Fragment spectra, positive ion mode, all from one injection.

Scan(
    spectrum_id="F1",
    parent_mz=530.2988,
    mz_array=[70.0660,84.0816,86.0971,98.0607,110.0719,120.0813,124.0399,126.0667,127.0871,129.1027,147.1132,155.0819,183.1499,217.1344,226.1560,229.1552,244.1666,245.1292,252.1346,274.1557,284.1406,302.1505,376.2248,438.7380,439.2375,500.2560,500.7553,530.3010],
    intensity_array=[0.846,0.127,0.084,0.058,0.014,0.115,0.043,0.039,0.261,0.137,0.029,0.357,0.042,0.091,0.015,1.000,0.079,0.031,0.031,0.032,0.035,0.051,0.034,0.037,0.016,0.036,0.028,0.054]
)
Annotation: Tentatively CCC(C)C(NC(=O)C1CCCN1C(=O)CNC(=O)C1CCCN1C(=O)C(N)Cc1ccccc1)C(=O)O or a related isomer (C27H39N5O6, [M+H]+). Likely class: Polypeptides. RT 437 s.
Peak formulas, by exact mass: m/z 70.0660 C4H8N+; m/z 84.0816 C5H10N+; m/z 86.0971 C5H12N+; m/z 98.0607 C5H8NO+; m/z 120.0813 C8H10N+; m/z 124.0399 C6H6NO2+; m/z 127.0871 C6H11N2O+; m/z 129.1027 C6H13N2O+; m/z 155.0819 C7H11N2O2+; m/z 183.1499 C10H19N2O+; m/z 217.1344 C13H17N2O+; m/z 229.1552 C11H21N2O3+; m/z 244.1666 C11H22N3O3+; m/z 302.1505 C16H20N3O3+; m/z 530.3010 C27H40N5O6+ precursor
Structure candidates for C27H39N5O6 [M+H]+, most likely first: 0.26 CCC(C)C(NC(=O)C1CCCN1C(=O)CNC(=O)C1CCCN1C(=O)C(N)Cc1ccccc1)C(=O)O; 0.04 CC(C)CC(NC(=O)C1CCCN1C(=O)CNC(=O)C1CCCN1C(=O)C(N)Cc1ccccc1)C(=O)O (in silico); 0.70 other

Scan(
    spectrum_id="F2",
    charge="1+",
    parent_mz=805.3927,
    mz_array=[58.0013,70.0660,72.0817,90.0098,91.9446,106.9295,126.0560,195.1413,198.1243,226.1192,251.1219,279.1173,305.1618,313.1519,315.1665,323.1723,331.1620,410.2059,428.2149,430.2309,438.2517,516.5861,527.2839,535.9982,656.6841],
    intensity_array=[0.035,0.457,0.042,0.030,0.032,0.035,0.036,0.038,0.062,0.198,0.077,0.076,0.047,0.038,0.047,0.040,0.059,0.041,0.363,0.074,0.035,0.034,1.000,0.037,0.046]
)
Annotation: Likely formula C37H56N8O10S ([M+H]+, ion C37H57N8O10S+). RT 454 s.
Peak formulas, by exact mass: m/z 70.0660 C4H8N+; m/z 72.0817 C4H10N+; m/z 198.1243 C9H16N3O2+; m/z 226.1192 C10H16N3O3+; m/z 305.1618 C15H21N4O3+; m/z 323.1723 C15H23N4O4+; m/z 410.2059 C18H28N5O6+; m/z 430.2309 C18H32N5O7+
Structure candidates for C37H56N8O10S [M+H]+, most likely first: 0.10 CSCCC(N)C(=O)NC(Cc1ccccc1)C(=O)N1CCCC1C(=O)N1CCCC1C(=O)NC(CCC(N)=O)C(=O)NC(CO)C(=O)NC(C(=O)O)C(C)C (in silico); 0.90 other

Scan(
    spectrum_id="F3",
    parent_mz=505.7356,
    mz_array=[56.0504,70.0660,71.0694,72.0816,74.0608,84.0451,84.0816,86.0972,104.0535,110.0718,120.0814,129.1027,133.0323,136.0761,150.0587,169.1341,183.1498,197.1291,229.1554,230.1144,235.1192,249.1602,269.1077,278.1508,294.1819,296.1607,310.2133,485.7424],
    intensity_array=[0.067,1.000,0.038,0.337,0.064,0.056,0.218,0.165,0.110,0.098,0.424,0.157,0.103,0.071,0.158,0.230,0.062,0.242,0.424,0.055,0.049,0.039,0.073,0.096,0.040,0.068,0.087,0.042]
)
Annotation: Small ions: 169.1341 C9H17N2O+, 136.0761 C8H10NO+, 129.1027 C6H13N2O+, 120.0814 C8H10N+, 110.0718 C5H8N3+, 86.0972 C5H12N+, 84.0816 C5H10N+, 84.0451 C4H6NO+. RT 449 s.

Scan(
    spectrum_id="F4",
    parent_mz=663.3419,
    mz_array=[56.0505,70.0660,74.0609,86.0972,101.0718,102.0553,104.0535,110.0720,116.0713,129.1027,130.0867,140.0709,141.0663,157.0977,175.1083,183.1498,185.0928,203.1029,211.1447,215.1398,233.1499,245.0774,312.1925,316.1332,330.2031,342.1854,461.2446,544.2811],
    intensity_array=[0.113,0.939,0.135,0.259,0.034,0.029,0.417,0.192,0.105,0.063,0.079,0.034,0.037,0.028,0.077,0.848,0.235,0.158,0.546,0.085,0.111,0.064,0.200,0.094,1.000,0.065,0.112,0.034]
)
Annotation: Likely formula C28H50N6O10S ([M+H]+, ion C28H51N6O10S+). Likely class: Carboxylic acids and derivatives. RT 428 s.
Peak formulas, by exact mass: m/z 56.0505 C3H6N+; m/z 70.0660 C4H8N+; m/z 74.0609 C3H8NO+; m/z 86.0972 C5H12N+; m/z 104.0535 C4H10NS+; m/z 110.0720 C5H8N3+; m/z 116.0713 C5H10NO2+; m/z 129.1027 C6H13N2O+; m/z 130.0867 C6H12NO2+; m/z 175.1083 C7H15N2O3+; m/z 183.1498 C10H19N2O+; m/z 185.0928 C8H13N2O3+; m/z 203.1029 C8H15N2O4+; m/z 211.1447 C11H19N2O2+; m/z 215.1398 C10H19N2O3+; m/z 233.1499 C10H21N2O4+; m/z 245.0774 C9H13N2O6+; m/z 312.1925 C15H26N3O4+; m/z 316.1332 C13H22N3O4S+; m/z 330.2031 C15H28N3O5+; m/z 342.1854 C16H28N3O3S+

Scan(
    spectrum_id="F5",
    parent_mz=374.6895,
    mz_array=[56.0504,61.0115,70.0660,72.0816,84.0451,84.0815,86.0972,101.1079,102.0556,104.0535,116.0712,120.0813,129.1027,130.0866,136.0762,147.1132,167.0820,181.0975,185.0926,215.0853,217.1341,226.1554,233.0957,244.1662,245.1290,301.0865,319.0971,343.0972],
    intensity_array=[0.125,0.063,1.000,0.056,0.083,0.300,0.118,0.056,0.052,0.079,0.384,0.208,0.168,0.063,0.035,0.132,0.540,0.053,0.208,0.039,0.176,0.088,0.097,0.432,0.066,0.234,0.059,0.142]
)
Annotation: Small ions: 167.0820 C8H11N2O2+, 147.1132 C6H15N2O2+, 130.0866 C6H12NO2+, 129.1027 C6H13N2O+, 120.0813 C8H10N+, 116.0712 C5H10NO2+, 102.0556 C4H8NO2+, 101.1079 C5H13N2+, 86.0972 C5H12N+, 84.0815 C5H10N+, 84.0451 C4H6NO+. RT 456 s.

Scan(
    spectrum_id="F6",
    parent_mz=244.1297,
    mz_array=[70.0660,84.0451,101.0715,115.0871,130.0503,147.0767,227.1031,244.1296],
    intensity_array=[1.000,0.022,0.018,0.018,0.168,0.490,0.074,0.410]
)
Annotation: [M+H]+ of C10H17N3O4; probably Pro-Gln, NC(=O)CCC(NC(=O)C1CCCN1)C(=O)O or a near isomer. RT 445 s.
Peak formulas, by exact mass: m/z 70.0660 C4H8N+; m/z 130.0503 C5H8NO3+; m/z 147.0767 C5H11N2O3+ (C5H7NO lost); m/z 227.1031 C10H15N2O4+ (NH3 lost); m/z 244.1296 C10H18N3O4+ precursor
Structure candidates for C10H17N3O4 [M+H]+, most likely first: 0.45 Pro-Gln, NC(=O)CCC(NC(=O)C1CCCN1)C(=O)O; 0.55 other

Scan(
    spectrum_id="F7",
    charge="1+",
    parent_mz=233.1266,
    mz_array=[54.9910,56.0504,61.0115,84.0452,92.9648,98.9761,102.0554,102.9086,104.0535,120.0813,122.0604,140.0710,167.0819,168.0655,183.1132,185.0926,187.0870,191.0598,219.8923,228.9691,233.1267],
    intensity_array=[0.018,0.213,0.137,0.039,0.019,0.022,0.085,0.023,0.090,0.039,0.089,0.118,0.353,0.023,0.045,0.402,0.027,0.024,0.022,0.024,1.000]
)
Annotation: Ion formula probably C11H18N2NaO2+. Possibly formed in the source. RT 442 s.
Peak formulas, by exact mass: m/z 56.0504 C3H6N+; m/z 84.0452 C4H6NO+; m/z 102.0554 C4H8NO2+; m/z 120.0813 C8H10N+; m/z 122.0604 C7H8NO+; m/z 140.0710 C7H10NO2+ (C4H8NNa lost); m/z 167.0819 C8H11N2O2+ (C3H7Na lost); m/z 183.1132 C9H15N2O2+ (C2H3Na lost); m/z 233.1267 C11H18N2NaO2+ precursor

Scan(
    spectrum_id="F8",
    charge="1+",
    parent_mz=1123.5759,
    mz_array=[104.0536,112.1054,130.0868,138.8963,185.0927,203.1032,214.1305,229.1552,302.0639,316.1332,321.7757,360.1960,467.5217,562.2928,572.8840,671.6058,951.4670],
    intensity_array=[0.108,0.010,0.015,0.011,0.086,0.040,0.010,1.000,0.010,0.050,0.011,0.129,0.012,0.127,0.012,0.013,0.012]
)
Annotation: Ion formula probably C48H87N10O16S2+. RT 452 s.
Peak formulas, by exact mass: m/z 104.0536 C4H10NS+; m/z 203.1032 C8H15N2O4+; m/z 229.1552 C11H21N2O3+

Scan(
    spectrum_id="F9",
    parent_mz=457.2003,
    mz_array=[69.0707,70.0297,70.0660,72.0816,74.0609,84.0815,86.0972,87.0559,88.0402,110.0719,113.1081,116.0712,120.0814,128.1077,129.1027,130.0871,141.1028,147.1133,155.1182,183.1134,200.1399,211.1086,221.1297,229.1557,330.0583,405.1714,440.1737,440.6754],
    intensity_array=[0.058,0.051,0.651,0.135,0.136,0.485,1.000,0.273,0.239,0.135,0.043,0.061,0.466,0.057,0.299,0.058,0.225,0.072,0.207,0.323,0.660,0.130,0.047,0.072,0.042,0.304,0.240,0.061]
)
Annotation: Precursor loses NH3 to 440.1737. Small ions: 155.1182 C8H15N2O+, 147.1133 C6H15N2O2+, 141.1028 C7H13N2O+, 130.0871 C6H12NO2+, 129.1027 C6H13N2O+, 128.1077 C7H14NO+, 120.0814 C8H10N+, 116.0712 C5H10NO2+, 110.0719 C5H8N3+, 87.0559 C3H7N2O+, 86.0972 C5H12N+, 84.0815 C5H10N+. RT 450 s.

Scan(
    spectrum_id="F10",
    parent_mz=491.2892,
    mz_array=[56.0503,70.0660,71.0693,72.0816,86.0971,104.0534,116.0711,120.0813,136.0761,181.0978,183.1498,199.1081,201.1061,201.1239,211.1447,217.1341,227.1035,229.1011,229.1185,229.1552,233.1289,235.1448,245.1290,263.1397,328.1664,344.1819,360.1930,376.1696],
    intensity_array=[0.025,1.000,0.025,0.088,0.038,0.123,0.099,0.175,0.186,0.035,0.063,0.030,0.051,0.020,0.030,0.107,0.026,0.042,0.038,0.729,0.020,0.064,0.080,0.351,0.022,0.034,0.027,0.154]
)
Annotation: Ion formula probably C25H39N4O6+. RT 440 s.
Peak formulas, by exact mass: m/z 70.0660 C4H8N+; m/z 72.0816 C4H10N+; m/z 116.0711 C5H10NO2+; m/z 120.0813 C8H10N+; m/z 136.0761 C8H10NO+; m/z 183.1498 C10H19N2O+; m/z 217.1341 C13H17N2O+; m/z 229.1011 C18H13+; m/z 229.1552 C11H21N2O3+; m/z 235.1448 C13H19N2O2+; m/z 245.1290 C14H17N2O2+; m/z 263.1397 C14H19N2O3+

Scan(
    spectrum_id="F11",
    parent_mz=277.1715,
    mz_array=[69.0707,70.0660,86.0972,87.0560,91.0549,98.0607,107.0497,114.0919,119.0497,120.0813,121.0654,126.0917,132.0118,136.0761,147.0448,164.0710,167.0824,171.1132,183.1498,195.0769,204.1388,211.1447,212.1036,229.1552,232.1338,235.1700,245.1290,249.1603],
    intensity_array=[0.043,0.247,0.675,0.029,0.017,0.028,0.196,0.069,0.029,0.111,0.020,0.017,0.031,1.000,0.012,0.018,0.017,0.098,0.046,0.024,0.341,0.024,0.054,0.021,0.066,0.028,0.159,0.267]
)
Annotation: Small ions: 171.1132 C8H15N2O2+, 120.0813 C8H10N+, 114.0919 C6H12NO+, 86.0972 C5H12N+. RT 452 s.

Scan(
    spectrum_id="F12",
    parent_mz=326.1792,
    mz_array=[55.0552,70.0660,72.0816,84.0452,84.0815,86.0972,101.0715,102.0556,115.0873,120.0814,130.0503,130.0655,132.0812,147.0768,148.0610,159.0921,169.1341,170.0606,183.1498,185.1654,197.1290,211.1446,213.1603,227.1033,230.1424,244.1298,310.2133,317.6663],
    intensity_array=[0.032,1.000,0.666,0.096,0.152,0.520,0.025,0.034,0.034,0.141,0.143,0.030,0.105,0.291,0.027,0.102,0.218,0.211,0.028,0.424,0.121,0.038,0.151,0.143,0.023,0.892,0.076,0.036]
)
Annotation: Small ions: 169.1341 C9H17N2O+, 147.0768 C5H11N2O3+, 132.0812 C9H10N+, 130.0503 C5H8NO3+, 120.0814 C8H10N+, 86.0972 C5H12N+, 84.0815 C5H10N+, 84.0452 C4H6NO+. RT 438 s.

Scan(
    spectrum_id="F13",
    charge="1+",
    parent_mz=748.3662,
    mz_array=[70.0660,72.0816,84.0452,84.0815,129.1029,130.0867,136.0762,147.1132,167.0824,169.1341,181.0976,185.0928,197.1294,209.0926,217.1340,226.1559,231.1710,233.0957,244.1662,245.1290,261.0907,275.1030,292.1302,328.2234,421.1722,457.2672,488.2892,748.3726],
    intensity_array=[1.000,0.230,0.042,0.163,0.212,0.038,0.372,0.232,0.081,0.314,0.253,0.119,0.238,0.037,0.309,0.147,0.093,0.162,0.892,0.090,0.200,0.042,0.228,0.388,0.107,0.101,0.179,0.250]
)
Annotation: Small ions: 169.1341 C9H17N2O+, 167.0824 C8H11N2O2+, 147.1132 C6H15N2O2+, 136.0762 C8H10NO+, 129.1029 C6H13N2O+, 84.0815 C5H10N+. RT 430 s.

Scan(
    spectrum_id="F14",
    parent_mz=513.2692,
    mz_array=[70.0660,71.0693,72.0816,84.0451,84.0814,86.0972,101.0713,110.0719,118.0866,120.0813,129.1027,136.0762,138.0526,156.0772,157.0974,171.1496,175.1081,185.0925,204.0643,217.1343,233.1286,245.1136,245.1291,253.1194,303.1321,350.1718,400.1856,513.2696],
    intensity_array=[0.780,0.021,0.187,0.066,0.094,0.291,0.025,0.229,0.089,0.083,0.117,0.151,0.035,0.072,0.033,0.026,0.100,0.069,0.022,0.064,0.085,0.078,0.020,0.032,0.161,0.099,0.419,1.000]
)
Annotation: Ion formula probably C25H38N4NaO6+. This ion alone may not settle the call. RT 456 s.
Peak formulas, by exact mass: m/z 70.0660 C4H8N+; m/z 72.0816 C4H10N+; m/z 84.0451 C4H6NO+; m/z 84.0814 C5H10N+; m/z 86.0972 C5H12N+; m/z 110.0719 C5H8N3+; m/z 118.0866 C5H12NO2+; m/z 120.0813 C8H10N+; m/z 129.1027 C6H13N2O+; m/z 136.0762 C8H10NO+; m/z 138.0526 C5H9NNaO2+; m/z 156.0772 C6H10N3O2+; m/z 157.0974 C7H13N2O2+; m/z 175.1081 C7H15N2O3+; m/z 185.0925 C8H13N2O3+; m/z 217.1343 C13H17N2O+; m/z 233.1286 C13H17N2O2+; m/z 245.1136 C10H17N2O5+; m/z 253.1194 C12H17N2O4+; m/z 303.1321 C14H20N2NaO4+; m/z 350.1718 C17H24N3O5+; m/z 400.1856 C19H27N3NaO5+; m/z 513.2696 C25H38N4NaO6+ precursor

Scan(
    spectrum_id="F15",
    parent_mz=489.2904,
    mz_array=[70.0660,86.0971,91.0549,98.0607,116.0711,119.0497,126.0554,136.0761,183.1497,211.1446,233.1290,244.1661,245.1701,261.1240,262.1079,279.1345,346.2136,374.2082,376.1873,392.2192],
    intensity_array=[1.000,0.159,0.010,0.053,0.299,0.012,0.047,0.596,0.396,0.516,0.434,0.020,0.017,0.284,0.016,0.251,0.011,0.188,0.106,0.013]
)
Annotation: Small ions: 136.0761 C8H10NO+, 116.0711 C5H10NO2+, 98.0607 C5H8NO+, 86.0971 C5H12N+. RT 431 s.

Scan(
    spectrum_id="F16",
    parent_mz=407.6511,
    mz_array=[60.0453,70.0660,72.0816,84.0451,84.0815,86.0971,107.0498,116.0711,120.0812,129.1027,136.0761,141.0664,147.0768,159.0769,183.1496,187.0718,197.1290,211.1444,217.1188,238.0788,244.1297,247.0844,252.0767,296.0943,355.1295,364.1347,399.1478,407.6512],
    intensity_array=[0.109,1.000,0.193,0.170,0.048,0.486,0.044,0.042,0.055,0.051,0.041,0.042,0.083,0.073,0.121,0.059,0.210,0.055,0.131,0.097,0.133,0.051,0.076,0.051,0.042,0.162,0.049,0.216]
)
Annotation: Small ions: 159.0769 C6H11N2O3+, 147.0768 C5H11N2O3+, 129.1027 C6H13N2O+, 120.0812 C8H10N+, 86.0971 C5H12N+, 84.0451 C4H6NO+. RT 448 s.

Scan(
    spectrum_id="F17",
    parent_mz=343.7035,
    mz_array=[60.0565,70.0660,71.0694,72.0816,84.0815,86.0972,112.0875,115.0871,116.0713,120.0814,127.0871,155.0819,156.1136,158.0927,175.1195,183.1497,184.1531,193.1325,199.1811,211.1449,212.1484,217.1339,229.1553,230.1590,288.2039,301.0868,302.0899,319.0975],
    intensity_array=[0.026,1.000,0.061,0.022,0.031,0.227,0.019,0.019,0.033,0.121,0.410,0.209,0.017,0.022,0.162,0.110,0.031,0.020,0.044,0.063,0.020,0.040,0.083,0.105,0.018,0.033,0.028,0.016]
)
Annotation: Small ions: 127.0871 C6H11N2O+, 120.0814 C8H10N+, 86.0972 C5H12N+. RT 432 s.

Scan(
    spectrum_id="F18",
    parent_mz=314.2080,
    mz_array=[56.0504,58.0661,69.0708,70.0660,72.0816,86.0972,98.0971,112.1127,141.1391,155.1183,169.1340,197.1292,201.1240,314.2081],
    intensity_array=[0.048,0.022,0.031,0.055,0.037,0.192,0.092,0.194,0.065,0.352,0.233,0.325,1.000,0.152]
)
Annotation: Likely formula C15H27N3O4 ([M+H]+, ion C15H28N3O4+). RT 451 s.
Peak formulas, by exact mass: m/z 56.0504 C3H6N+; m/z 70.0660 C4H8N+; m/z 86.0972 C5H12N+; m/z 98.0971 C6H12N+; m/z 112.1127 C7H14N+; m/z 141.1391 C8H17N2+; m/z 155.1183 C8H15N2O+; m/z 169.1340 C9H17N2O+; m/z 197.1292 C10H17N2O2+; m/z 201.1240 C9H17N2O3+; m/z 314.2081 C15H28N3O4+ precursor

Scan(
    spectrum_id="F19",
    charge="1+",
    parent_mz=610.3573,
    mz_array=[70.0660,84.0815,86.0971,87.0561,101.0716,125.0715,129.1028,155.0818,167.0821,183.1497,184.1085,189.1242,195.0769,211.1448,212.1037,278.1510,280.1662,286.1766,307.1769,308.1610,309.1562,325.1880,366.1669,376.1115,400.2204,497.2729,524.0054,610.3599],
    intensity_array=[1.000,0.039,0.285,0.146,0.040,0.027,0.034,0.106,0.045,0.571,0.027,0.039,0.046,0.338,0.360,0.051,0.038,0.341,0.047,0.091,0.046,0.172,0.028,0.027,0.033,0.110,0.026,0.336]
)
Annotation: Tentatively CCC(C)C(N)C(=O)N1CCCC1C(=O)NC(CC(N)=O)C(=O)N1CCCC1C(=O)NC(C(=O)NCC(=O)O)C(C)CC or a related isomer (C28H47N7O8, [M+H]+). RT 451 s.
Peak formulas, by exact mass: m/z 70.0660 C4H8N+; m/z 86.0971 C5H12N+; m/z 87.0561 C3H7N2O+; m/z 101.0716 C4H9N2O+; m/z 155.0818 C7H11N2O2+; m/z 167.0821 C8H11N2O2+; m/z 183.1497 C10H19N2O+; m/z 195.0769 C9H11N2O3+; m/z 211.1448 C11H19N2O2+; m/z 212.1037 C9H14N3O3+; m/z 278.1510 C14H20N3O3+; m/z 286.1766 C13H24N3O4+; m/z 308.1610 C15H22N3O4+; m/z 325.1880 C15H25N4O4+; m/z 497.2729 C22H37N6O7+; m/z 610.3599 C28H48N7O8+ precursor

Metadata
Species: Pseudomonas putida
Acquired on: Q Exactive
Preparation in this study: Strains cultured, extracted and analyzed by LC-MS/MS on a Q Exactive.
Strain: 16YSM-E48
Data set: Tiny Earth JGI strains Batch 1
Keywords: Tiny Earth, JGI, Antibiotic Discovery
